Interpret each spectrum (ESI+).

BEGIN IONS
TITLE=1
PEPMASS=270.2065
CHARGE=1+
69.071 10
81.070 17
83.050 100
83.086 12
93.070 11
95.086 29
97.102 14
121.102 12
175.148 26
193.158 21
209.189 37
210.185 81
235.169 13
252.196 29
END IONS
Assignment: Tentative composition C15H28NO3+. A better scan would help confirm this. Estimated probability 0.74. Observed at 3523 s.
Assigned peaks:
- 69.071 = C5H9+
- 81.070 = C6H9+
- 83.050 = C5H7O+
- 83.086 = C6H11+
- 93.070 = C7H9+
- 95.086 = C7H11+
- 97.102 = C7H13+
- 121.102 = C9H13+
- 175.148 = C13H19+ loss of C2H9NO3
- 193.158 = C13H21O+ loss of C2H7NO2
- 209.189 = C14H25O+ loss of CH3NO2
- 210.185 = C13H24NO+ loss of C2H4O2
- 235.169 = C15H23O2+ loss of H2O + NH3
- 252.196 = C15H26NO2+ loss of H2O

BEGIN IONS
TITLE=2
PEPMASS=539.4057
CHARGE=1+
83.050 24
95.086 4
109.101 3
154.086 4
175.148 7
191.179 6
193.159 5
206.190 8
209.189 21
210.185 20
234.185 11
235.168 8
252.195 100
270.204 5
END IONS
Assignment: Tentative composition C30H55N2O6+. Estimated probability 0.84. Observed at 3523 s.
Assigned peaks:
- 83.050 = C5H7O+
- 154.086 = C8H12NO2+
- 175.148 = C13H19+
- 191.179 = C14H23+
- 193.159 = C13H21O+
- 206.190 = C14H24N+
- 209.189 = C14H25O+
- 210.185 = C13H24NO+
- 234.185 = C15H24NO+
- 235.168 = C15H23O2+
- 252.195 = C15H26NO2+
- 270.204 = C15H28NO3+

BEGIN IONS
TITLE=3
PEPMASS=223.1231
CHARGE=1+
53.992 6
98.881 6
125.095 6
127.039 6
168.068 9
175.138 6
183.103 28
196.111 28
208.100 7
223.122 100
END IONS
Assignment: Tentative composition C15H15N2+. Estimated probability 0.59. Observed at 3523 s.
Assigned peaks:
- 196.111 = C14H14N+ loss of HCN
- 223.122 = precursor
Candidates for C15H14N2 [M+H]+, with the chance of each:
- 3-(4-methylphenyl)-3-pyridin-4-ylpropanenitrile, Cc1ccc(C(CC#N)c2ccncc2)cc1 (0.10)
- none of these (0.90)

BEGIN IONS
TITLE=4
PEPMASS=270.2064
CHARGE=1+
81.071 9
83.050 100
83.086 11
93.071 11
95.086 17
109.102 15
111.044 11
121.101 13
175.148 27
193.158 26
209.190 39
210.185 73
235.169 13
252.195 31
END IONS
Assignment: Tentative composition C15H28NO3+. A better scan would help confirm this. Estimated probability 0.76. Observed at 3524 s.
Assigned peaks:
- 81.071 = C6H9+
- 83.050 = C5H7O+
- 83.086 = C6H11+
- 93.071 = C7H9+
- 95.086 = C7H11+
- 109.102 = C8H13+
- 111.044 = C6H7O2+
- 121.101 = C9H13+
- 175.148 = C13H19+ loss of C2H9NO3
- 193.158 = C13H21O+ loss of C2H7NO2
- 209.190 = C14H25O+ loss of CH3NO2
- 210.185 = C13H24NO+ loss of C2H4O2
- 235.169 = C15H23O2+ loss of H2O + NH3
- 252.195 = C15H26NO2+ loss of H2O

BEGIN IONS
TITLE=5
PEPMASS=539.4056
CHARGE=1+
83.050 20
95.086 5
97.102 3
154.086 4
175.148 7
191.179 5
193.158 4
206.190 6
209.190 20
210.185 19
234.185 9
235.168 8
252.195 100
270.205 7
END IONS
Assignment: Tentative composition C30H55N2O6+. Estimated probability 0.84. Observed at 3524 s.
Assigned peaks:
- 83.050 = C5H7O+
- 95.086 = C7H11+
- 154.086 = C8H12NO2+
- 175.148 = C13H19+
- 191.179 = C14H23+
- 193.158 = C13H21O+
- 206.190 = C14H24N+
- 209.190 = C14H25O+
- 210.185 = C13H24NO+
- 234.185 = C15H24NO+
- 235.168 = C15H23O2+
- 252.195 = C15H26NO2+
- 270.205 = C15H28NO3+

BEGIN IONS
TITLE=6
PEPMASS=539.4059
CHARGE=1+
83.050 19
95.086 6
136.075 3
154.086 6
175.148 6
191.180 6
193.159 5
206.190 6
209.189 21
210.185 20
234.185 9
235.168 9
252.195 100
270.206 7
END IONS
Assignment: Tentative composition C30H55N2O6+. Estimated probability 0.84. Observed at 3526 s.
Assigned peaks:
- 83.050 = C5H7O+
- 95.086 = C7H11+
- 154.086 = C8H12NO2+
- 175.148 = C13H19+
- 191.180 = C14H23+
- 193.159 = C13H21O+
- 206.190 = C14H24N+
- 209.189 = C14H25O+
- 210.185 = C13H24NO+
- 234.185 = C15H24NO+
- 235.168 = C15H23O2+
- 252.195 = C15H26NO2+
- 270.206 = C15H28NO3+

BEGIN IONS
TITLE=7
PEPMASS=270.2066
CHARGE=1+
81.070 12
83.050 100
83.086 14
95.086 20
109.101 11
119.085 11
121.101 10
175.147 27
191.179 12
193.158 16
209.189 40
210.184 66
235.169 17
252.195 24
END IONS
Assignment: Tentative composition C15H28NO3+. A better scan would help confirm this. Estimated probability 0.65. Observed at 3527 s.
Assigned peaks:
- 81.070 = C6H9+
- 83.050 = C5H7O+
- 83.086 = C6H11+
- 95.086 = C7H11+
- 109.101 = C8H13+
- 119.085 = C9H11+
- 121.101 = C9H13+
- 175.147 = C13H19+ loss of C2H9NO3
- 191.179 = C14H23+ loss of CH5NO3
- 193.158 = C13H21O+ loss of C2H7NO2
- 209.189 = C14H25O+ loss of CH3NO2
- 210.184 = C13H24NO+ loss of C2H4O2
- 235.169 = C15H23O2+ loss of H2O + NH3
- 252.195 = C15H26NO2+ loss of H2O

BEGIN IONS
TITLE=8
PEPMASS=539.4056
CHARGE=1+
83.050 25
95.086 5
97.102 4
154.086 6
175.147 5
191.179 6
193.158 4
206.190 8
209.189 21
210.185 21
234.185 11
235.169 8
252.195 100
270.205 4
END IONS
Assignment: Tentative composition C30H55N2O6+. Estimated probability 0.84. Observed at 3527 s.
Assigned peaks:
- 83.050 = C5H7O+
- 95.086 = C7H11+
- 154.086 = C8H12NO2+
- 175.147 = C13H19+
- 191.179 = C14H23+
- 193.158 = C13H21O+
- 206.190 = C14H24N+
- 209.189 = C14H25O+
- 210.185 = C13H24NO+
- 234.185 = C15H24NO+
- 235.169 = C15H23O2+
- 252.195 = C15H26NO2+
- 270.205 = C15H28NO3+

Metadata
Sample origin: Streptomyces coelicolor
MS platform: Diones UltiMate 3000
Preparation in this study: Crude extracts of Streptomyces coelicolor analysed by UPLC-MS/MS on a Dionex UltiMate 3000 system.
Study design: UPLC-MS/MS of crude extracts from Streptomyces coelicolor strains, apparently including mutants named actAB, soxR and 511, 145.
Title: Streptomyces data August 2019
Accession: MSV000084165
